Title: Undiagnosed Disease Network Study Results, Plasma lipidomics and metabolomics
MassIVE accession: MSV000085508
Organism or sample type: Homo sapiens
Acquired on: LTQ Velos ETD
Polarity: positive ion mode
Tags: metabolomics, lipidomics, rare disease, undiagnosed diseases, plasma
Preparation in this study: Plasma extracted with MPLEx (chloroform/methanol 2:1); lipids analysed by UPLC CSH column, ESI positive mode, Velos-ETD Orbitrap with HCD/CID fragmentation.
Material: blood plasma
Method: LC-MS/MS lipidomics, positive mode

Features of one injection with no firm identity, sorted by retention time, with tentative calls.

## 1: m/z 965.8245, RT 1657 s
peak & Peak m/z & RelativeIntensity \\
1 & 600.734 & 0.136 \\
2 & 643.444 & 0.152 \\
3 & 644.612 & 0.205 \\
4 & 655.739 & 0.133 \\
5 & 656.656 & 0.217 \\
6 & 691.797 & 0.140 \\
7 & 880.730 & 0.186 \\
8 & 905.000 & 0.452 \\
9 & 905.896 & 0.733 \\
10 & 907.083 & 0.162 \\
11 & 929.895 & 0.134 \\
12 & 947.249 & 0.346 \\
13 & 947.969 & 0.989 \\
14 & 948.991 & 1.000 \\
Best ion formula, uncertain: C61H109N2O6+. Another ion of the same compound would help confirm this.

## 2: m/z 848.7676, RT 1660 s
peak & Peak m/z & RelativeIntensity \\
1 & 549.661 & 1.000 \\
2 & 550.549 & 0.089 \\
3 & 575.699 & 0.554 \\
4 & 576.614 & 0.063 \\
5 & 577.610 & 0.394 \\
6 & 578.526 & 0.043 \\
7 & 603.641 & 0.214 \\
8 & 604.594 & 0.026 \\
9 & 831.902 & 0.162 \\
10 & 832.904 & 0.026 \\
Best ion formula, uncertain: C53H102NO6+.

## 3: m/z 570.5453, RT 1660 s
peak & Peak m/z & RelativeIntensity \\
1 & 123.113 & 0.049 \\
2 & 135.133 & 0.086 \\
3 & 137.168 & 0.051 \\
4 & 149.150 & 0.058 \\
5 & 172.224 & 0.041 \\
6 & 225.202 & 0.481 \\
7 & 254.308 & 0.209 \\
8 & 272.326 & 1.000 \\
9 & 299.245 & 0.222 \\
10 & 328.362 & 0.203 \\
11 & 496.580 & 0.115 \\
Best ion formula, uncertain: C35H72NO4+. A better scan would help confirm this.

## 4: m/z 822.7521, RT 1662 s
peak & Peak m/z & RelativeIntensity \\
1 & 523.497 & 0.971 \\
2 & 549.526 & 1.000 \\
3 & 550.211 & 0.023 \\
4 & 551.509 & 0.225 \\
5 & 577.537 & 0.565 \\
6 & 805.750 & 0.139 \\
Composition C51H100NO6+; not identified further. Class: Glycerolipids. A better scan would help confirm this. Confidence 0.97.
Peak assignments: 549.526 = C36H69O3+

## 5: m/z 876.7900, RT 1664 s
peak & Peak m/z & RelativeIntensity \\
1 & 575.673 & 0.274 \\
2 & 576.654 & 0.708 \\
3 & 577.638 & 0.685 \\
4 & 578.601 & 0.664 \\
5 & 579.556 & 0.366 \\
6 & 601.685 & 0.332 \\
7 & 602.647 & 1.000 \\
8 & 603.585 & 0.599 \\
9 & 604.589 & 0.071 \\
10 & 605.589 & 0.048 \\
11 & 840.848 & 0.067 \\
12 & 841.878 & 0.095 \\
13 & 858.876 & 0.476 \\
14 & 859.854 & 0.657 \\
Best ion formula, uncertain: C55H104NO6+. What was isolated is the M+2 isotope of that ion.

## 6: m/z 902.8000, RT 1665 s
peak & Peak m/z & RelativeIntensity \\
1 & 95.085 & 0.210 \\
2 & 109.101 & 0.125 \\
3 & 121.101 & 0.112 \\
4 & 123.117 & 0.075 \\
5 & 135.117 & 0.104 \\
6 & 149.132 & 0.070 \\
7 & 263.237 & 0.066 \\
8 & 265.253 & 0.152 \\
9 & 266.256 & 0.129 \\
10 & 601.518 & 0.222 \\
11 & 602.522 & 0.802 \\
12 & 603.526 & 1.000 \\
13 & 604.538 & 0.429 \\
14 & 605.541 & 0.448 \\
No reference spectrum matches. No formula scored well. By mass alone: 149.132 C11H17+, 135.117 C10H15+, 123.117 C9H15+, 121.101 C9H13+, 109.101 C8H13+, 95.085 C7H11+.

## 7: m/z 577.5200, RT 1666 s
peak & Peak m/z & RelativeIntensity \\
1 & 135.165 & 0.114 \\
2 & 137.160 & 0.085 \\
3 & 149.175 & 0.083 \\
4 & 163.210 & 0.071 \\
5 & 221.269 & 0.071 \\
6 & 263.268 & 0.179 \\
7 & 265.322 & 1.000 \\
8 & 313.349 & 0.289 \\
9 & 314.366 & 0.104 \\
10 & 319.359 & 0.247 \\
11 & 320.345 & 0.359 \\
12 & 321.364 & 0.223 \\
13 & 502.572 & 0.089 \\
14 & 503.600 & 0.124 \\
Composition C37H69O4+; not identified further. A better scan would help confirm this.

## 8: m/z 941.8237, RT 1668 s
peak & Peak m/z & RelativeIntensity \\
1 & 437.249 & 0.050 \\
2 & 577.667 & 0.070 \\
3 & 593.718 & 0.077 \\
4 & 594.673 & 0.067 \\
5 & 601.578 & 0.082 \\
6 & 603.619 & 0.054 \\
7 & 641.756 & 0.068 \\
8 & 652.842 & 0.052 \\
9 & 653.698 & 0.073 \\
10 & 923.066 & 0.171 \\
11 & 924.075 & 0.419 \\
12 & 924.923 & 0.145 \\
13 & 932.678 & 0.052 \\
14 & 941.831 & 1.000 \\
Best ion formula, uncertain: C59H109N2O6+. Another ion of the same compound would help confirm this.

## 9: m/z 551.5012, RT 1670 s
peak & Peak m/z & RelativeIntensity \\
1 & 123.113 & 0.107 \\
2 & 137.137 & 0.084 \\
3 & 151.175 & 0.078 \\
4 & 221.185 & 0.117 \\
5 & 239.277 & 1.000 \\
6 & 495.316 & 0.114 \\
Composition C35H67O4+; not identified further. A better scan would help confirm this.

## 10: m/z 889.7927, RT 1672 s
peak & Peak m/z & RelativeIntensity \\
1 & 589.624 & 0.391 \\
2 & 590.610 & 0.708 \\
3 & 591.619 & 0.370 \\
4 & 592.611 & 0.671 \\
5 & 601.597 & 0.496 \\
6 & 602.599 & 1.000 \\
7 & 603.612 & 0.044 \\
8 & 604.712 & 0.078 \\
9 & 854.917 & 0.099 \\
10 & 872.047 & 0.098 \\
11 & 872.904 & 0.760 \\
Best ion formula, uncertain: C55H105N2O6+. Another ion of the same compound would help confirm this.

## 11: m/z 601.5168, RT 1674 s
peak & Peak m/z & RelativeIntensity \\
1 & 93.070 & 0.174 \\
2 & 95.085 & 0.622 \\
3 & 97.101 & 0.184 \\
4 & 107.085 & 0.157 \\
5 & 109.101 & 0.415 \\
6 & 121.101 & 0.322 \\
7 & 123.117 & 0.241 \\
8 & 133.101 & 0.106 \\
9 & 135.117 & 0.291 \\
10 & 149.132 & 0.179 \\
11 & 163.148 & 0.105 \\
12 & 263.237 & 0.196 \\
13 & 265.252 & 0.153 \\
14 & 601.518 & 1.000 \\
Ion C39H69O4+, likely [M+H-H2O]+ of C39H70O5; structure open. Confidence 0.85.
Peak assignments: 93.070 = C7H9+; 95.085 = C7H11+; 97.101 = C7H13+; 107.085 = C8H11+; 109.101 = C8H13+; 121.101 = C9H13+; 123.117 = C9H15+; 133.101 = C10H13+; 135.117 = C10H15+; 149.132 = C11H17+; 163.148 = C12H19+; 263.237 = C18H31O+; 265.252 = C18H33O+; 601.518 = precursor

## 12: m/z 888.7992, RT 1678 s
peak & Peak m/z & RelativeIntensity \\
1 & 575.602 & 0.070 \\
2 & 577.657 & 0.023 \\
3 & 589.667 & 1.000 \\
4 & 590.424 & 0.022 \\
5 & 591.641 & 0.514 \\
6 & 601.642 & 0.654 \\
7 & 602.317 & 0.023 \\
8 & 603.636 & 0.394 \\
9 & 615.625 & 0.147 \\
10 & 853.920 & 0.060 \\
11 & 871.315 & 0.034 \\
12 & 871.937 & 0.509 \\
Best ion formula, uncertain: C56H106NO6+.

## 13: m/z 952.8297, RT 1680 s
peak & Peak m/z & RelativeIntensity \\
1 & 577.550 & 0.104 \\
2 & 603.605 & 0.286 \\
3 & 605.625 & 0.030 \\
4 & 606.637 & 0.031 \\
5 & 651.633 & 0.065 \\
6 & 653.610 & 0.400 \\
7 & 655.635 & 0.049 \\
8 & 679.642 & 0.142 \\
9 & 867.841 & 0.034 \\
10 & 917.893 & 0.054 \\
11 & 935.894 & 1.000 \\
Best ion formula, uncertain: C61H110NO6+. Much of the strong signal is not assigned to this ion.

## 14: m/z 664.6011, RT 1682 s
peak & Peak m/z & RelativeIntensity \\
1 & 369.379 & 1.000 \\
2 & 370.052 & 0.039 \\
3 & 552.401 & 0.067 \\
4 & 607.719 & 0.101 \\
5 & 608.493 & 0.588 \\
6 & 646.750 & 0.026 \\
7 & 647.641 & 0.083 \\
Best ion formula, uncertain: C45H78NO2+. A better scan would help confirm this. Much of the strong signal is not assigned to this ion.

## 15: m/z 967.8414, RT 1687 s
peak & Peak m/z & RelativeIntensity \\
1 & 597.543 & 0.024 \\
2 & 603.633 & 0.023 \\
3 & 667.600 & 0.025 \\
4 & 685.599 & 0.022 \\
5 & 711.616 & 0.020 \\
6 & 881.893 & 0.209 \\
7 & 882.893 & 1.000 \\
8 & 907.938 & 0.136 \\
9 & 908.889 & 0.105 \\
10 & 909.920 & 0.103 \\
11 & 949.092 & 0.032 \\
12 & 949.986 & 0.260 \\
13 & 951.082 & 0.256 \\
Composition C61H111N2O6+; not identified further. Another ion of the same compound would help confirm this. Much of the strong signal is not assigned to this ion.

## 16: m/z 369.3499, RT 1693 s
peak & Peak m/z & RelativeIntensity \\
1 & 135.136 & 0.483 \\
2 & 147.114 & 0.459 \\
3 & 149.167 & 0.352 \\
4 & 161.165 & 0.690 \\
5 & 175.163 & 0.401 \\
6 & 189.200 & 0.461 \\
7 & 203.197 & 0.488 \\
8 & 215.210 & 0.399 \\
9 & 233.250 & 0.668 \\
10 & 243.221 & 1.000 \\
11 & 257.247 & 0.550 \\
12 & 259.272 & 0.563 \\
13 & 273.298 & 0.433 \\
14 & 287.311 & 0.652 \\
Composition C27H45+; not identified further. A better scan would help confirm this. Much of the strong signal is not assigned to this ion.

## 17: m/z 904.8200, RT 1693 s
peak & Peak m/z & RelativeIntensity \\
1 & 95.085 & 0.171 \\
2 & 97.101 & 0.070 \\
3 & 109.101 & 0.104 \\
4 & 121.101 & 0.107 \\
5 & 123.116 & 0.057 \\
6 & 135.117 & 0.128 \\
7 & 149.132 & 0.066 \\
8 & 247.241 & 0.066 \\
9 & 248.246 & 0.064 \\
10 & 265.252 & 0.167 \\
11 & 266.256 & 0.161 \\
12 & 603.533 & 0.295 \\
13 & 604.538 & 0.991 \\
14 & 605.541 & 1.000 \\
Composition C57H108NO6+; not identified further. What was isolated is the M+2 isotope of that ion.

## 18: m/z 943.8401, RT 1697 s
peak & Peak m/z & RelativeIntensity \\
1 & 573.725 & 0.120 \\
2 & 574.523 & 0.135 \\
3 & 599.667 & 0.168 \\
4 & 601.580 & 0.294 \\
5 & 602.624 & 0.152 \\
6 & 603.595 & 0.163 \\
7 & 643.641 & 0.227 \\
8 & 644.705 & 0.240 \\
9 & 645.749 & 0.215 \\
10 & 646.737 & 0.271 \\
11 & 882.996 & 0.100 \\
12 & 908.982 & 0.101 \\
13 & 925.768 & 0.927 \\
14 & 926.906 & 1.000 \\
Best ion formula, uncertain: C59H111N2O6+. Another ion of the same compound would help confirm this.

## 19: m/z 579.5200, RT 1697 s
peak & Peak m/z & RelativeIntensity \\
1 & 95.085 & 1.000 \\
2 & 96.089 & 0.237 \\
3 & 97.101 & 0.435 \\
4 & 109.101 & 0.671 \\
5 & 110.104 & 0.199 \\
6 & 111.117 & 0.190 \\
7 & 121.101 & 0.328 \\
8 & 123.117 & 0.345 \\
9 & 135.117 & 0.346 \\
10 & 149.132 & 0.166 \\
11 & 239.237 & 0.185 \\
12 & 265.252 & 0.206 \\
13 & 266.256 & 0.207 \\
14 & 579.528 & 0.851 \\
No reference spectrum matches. No formula scored well. By mass alone: 149.132 C11H17+, 135.117 C10H15+, 123.117 C9H15+, 121.101 C9H13+, 111.117 C8H15+, 109.101 C8H13+, 97.101 C7H13+, 95.085 C7H11+.

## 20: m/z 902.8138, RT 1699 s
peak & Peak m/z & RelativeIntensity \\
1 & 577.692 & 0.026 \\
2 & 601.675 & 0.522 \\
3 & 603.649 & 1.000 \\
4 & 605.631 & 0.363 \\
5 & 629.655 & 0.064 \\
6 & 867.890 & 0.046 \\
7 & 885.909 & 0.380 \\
Best ion formula, uncertain: C57H108NO6+.

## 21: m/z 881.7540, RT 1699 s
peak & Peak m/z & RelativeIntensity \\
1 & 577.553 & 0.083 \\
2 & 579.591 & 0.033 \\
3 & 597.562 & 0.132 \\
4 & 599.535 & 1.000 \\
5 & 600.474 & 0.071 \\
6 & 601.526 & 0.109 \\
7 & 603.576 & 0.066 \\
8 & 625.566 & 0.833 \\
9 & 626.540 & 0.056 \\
Ion C55H102NaO6+, likely [M+Na]+ of C55H102O6; structure open. Class: Glycerolipids. A better scan would help confirm this. Confidence 0.90.
Peak assignments: 597.562 = C41H73O2+; 599.535 = C38H72NaO3+

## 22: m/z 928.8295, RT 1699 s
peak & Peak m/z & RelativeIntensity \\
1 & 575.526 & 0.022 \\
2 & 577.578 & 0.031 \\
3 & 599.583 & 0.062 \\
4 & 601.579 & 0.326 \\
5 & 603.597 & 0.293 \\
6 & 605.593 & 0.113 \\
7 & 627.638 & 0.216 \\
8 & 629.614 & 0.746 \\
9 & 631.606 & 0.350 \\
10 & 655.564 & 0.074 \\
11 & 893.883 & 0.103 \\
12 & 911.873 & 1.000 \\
Best ion formula, uncertain: C59H110NO6+. A better scan would help confirm this.

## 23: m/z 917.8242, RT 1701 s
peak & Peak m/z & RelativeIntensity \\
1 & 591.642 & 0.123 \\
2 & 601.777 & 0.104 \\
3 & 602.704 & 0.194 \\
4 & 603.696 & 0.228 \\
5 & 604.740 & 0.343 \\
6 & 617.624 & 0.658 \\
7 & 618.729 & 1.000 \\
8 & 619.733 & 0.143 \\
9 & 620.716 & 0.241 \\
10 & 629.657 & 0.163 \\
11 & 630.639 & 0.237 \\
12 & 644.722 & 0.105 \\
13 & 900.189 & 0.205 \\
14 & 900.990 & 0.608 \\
Best ion formula, uncertain: C57H109N2O6+. Another ion of the same compound would help confirm this.

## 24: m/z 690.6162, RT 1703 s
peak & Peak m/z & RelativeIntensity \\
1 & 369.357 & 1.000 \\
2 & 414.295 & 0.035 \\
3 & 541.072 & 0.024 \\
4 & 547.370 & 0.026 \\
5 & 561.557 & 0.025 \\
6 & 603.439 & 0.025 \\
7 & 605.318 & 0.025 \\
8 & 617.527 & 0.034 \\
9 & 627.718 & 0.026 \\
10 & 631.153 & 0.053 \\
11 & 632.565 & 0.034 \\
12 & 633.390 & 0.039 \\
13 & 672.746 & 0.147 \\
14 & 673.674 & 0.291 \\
Best ion formula, uncertain: C47H80NO2+.

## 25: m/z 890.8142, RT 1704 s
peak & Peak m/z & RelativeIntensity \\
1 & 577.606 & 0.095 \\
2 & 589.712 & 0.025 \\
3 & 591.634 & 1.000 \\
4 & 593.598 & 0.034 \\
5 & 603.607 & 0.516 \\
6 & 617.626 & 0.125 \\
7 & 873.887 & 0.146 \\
Composition C56H108NO6+; not identified further. A better scan would help confirm this.

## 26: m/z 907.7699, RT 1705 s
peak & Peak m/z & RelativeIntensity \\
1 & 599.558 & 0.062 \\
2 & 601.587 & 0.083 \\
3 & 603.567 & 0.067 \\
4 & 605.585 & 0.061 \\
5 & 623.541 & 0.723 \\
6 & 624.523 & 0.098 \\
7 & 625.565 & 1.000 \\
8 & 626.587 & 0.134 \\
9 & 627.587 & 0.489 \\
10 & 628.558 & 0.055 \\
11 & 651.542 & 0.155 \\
Composition C57H104NaO6+; not identified further. A better scan would help confirm this.

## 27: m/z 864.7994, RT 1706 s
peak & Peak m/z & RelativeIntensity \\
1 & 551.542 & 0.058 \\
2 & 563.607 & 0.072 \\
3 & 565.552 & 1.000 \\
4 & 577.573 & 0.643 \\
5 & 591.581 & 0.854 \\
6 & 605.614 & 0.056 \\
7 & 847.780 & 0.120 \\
Best ion formula, uncertain: C54H106NO6+.

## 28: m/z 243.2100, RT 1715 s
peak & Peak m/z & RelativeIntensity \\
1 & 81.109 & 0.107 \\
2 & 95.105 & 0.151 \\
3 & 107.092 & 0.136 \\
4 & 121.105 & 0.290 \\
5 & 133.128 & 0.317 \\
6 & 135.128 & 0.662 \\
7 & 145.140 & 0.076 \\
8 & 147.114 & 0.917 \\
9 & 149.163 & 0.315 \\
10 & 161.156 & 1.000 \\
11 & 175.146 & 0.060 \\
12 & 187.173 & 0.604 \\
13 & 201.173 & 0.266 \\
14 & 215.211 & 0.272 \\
Composition C18H27+; not identified further. A better scan would help confirm this. Much of the strong signal is not assigned to this ion.

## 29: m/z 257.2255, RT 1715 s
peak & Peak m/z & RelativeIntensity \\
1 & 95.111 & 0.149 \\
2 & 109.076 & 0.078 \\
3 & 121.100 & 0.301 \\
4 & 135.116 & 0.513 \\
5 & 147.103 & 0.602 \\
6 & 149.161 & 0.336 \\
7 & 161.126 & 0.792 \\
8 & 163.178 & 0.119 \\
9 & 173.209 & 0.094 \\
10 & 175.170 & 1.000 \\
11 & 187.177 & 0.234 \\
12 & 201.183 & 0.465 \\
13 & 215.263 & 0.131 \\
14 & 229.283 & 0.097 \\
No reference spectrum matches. No formula scored well. By mass alone: 135.116 C10H15+.
